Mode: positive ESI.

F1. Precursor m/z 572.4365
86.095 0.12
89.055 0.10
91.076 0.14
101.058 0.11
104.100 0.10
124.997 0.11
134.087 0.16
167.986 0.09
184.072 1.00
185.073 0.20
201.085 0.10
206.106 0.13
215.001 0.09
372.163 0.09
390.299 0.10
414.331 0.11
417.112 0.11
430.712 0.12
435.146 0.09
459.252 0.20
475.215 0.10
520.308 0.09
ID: By mass alone: 91.076 C4H11O2+, 86.095 C5H12N+. RT 6.8 min.

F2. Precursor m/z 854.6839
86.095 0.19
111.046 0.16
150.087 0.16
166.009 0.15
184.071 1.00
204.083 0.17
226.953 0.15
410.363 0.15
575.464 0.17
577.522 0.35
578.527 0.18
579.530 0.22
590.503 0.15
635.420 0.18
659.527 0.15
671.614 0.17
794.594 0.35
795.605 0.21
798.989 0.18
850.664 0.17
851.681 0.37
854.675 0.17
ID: Tentative composition C47H95N2NaO7P+. The selected precursor is its M+1 isotope peak. (p = 0.63). RT 8.5 min.

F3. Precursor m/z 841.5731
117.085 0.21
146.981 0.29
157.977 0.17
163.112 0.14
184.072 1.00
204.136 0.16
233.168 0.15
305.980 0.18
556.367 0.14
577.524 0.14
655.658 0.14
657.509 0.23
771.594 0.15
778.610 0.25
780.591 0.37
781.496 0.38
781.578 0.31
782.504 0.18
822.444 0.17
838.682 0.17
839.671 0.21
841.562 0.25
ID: Tentative composition C46H83NO10P+. The selected precursor is its M+1 isotope peak. (p = 0.68). RT 9.7 min.

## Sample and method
Study organism: Homo sapiens
Mass spectrometer: maXis
Study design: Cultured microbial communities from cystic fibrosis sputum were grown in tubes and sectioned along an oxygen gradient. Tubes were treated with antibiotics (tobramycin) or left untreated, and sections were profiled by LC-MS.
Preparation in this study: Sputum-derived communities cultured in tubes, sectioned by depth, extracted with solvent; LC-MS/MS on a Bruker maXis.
Run details: material: sputum culture section; treatment: untreated
Data set: 3D WinCF Tubes
